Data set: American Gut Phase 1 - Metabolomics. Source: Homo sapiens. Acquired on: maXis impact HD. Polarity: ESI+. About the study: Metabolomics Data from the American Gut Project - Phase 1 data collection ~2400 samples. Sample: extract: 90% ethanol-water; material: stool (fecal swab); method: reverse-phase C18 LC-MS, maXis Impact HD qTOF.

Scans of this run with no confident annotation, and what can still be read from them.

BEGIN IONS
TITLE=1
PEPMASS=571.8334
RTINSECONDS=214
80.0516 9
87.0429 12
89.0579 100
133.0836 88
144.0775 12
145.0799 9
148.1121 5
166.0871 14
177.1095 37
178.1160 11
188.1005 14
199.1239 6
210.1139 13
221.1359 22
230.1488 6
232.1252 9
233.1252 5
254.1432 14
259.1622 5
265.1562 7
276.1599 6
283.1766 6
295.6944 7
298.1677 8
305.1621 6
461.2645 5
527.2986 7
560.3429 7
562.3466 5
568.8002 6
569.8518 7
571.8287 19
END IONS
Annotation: Small ions: 148.1121 C10H14N+, 87.0429 C4H7O2+. No confident formula. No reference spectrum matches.

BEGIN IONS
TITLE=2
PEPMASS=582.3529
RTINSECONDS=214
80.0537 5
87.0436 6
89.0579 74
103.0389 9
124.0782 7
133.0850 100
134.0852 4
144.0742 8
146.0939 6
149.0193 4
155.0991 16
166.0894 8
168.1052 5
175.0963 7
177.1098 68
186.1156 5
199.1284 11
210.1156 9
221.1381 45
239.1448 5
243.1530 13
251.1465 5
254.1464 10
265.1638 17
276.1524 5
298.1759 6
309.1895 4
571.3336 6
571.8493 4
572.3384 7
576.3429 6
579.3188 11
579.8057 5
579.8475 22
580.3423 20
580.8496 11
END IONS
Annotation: Small ions: 103.0389 C4H7O3+, 87.0436 C4H7O2+. No confident formula. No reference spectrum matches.

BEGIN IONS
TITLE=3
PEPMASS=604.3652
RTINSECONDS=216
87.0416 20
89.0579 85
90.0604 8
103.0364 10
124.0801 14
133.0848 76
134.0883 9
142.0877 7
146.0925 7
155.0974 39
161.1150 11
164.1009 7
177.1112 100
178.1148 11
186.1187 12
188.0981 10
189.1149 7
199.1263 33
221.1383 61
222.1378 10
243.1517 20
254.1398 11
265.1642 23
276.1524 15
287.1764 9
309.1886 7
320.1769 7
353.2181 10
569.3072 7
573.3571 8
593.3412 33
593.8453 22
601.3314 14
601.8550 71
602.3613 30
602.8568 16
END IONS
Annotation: Ion formula probably C30H54NO11+. A better scan would help confirm this.

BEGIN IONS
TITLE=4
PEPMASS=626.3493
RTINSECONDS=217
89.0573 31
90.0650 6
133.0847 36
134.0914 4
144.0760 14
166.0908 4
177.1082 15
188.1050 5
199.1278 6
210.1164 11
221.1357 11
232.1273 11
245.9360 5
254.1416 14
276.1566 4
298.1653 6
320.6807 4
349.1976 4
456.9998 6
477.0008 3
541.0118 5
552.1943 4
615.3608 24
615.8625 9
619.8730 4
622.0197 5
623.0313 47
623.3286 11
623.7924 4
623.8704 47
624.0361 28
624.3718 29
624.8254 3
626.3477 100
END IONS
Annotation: Ion formula probably C30H53NNaO11+. Another ion of the same compound would help confirm this.

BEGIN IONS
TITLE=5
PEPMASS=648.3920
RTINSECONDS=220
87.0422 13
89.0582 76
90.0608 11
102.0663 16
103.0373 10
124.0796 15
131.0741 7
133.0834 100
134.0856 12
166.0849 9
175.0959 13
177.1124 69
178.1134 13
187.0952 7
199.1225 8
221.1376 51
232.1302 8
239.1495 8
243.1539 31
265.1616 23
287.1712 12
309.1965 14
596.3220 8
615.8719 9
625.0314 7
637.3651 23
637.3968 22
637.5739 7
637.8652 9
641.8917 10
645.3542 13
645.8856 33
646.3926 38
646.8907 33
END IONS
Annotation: Ion formula probably C32H58NO12+. A better scan would help confirm this. Much of the strong signal is not assigned to this ion.

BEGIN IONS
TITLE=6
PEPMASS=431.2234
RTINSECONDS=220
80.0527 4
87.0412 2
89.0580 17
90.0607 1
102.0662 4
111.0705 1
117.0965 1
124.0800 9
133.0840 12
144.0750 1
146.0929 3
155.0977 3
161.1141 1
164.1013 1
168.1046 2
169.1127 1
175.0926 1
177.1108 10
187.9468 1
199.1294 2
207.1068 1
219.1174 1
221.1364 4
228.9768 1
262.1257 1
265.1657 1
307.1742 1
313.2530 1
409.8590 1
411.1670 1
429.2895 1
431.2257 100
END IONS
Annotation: Ion formula probably C19H36NaO9+. Another ion of the same compound would help confirm this.

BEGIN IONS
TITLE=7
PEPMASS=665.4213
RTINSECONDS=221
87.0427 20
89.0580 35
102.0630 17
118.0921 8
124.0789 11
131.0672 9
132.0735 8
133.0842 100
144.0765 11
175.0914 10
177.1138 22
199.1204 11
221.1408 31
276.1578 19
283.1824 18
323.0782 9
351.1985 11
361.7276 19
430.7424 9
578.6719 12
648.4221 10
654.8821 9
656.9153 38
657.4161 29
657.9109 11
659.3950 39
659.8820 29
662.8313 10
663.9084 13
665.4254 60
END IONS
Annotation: Ion formula probably C32H66KO11+. A better scan would help confirm this. Much of the strong signal is not assigned to this ion.

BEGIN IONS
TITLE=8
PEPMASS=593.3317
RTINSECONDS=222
164.0719 3
211.1202 8
265.1323 3
271.1415 3
285.1580 12 C17H21N2O2+
286.1665 5
325.1569 3
343.1643 100 C19H23N2O4+
344.1710 57 C19H24N2O4+•
345.1702 8
467.2357 4
468.2427 16 C30H32N2O3+•
469.2534 8
470.2617 8 C26H36N3O5+ (loss of C7H9NO)
591.3169 65
593.3325 80 C33H45N4O6+ precursor
END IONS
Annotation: C33H45N4O6+; most likely C33H44N4O6 as [M+H]+. No structure assigned. Class: Tetrapyrroles and derivatives.
Chance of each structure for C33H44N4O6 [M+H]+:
- CCC1=C(C)C(=O)NC1CC1=NC(=Cc2[nH]c(CC3NC(=O)C(CC)C3C)c(C)c2CCC(=O)O)C(CCC(=O)O)=C1C (in silico) (12%)
- CCC=C(C)C(Cc1[nH]c(C=C2N=C(CC3NC(=O)C(C)=C3CC)C(C)=C2CCC(=O)O)c(CCC(=O)O)c1C)NC=O (4%)
- other (84%)

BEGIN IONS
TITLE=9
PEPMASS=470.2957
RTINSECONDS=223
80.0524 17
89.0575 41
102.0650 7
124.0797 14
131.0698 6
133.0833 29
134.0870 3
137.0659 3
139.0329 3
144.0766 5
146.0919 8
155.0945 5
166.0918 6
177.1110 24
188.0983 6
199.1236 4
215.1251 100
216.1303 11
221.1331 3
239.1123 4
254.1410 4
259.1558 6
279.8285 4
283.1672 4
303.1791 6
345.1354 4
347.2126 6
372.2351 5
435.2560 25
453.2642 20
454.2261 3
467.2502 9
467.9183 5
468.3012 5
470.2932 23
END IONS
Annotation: Composition C21H44NO10+; not identified further. A better scan would help confirm this. Much of the strong signal is not assigned to this ion.

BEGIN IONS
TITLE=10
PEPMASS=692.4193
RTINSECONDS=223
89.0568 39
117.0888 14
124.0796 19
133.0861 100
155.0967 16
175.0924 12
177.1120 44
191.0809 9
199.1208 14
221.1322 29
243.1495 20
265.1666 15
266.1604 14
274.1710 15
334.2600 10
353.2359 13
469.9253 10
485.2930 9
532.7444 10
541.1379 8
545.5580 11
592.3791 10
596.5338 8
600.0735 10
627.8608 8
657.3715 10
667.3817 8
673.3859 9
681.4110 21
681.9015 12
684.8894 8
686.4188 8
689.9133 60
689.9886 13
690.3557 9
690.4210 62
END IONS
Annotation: Ion formula probably C34H62NO13+. A better scan would help confirm this.

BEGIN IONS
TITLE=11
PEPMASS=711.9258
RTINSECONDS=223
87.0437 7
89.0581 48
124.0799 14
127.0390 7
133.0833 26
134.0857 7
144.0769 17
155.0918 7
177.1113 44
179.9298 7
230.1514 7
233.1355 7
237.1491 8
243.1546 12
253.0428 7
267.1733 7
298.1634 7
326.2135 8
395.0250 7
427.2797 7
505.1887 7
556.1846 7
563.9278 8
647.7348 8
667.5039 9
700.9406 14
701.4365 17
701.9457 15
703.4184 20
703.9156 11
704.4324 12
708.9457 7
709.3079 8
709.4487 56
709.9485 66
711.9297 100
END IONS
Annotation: Small ions: 155.0918 C6H11N4O+, 127.0390 C6H7O3+, 87.0437 C4H7O2+. No confident formula. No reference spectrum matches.

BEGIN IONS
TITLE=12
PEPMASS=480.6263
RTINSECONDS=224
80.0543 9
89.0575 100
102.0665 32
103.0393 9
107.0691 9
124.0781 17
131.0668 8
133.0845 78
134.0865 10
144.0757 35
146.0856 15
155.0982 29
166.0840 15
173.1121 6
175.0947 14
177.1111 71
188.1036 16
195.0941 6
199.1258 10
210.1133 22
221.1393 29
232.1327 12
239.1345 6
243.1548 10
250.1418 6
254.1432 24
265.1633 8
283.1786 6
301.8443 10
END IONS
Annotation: Small ions: 144.0757 C5H10N3O2+, 107.0691 C4H11O3+, 103.0393 C4H7O3+. No confident formula. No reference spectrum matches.

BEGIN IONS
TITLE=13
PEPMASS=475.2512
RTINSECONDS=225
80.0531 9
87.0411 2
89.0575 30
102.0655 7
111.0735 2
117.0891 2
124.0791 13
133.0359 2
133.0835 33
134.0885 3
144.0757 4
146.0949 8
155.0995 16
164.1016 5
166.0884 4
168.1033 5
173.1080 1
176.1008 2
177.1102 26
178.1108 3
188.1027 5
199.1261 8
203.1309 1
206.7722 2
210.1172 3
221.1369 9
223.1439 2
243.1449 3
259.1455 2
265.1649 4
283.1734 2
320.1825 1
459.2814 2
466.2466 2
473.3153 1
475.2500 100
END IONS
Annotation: Ion formula probably C21H40NaO10+. Another ion of the same compound would help confirm this.

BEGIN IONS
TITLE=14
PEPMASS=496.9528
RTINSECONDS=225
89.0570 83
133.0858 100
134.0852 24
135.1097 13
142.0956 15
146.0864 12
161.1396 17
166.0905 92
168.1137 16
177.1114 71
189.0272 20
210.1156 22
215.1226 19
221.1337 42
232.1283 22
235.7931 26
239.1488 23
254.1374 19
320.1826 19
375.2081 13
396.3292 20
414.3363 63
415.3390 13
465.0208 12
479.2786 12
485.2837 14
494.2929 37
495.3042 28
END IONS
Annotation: Small ions: 161.1396 C6H17N4O+. No confident formula. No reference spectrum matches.

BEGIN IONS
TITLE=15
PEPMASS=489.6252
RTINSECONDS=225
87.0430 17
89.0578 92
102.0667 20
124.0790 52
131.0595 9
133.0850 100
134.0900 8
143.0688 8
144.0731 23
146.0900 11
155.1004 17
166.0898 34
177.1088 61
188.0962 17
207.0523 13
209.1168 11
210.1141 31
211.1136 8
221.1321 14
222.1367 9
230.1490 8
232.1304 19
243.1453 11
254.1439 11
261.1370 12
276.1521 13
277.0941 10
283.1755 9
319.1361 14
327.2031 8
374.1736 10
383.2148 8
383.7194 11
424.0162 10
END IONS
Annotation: Small ions: 131.0595 C8H7N2+, 87.0430 C4H7O2+. No confident formula. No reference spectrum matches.
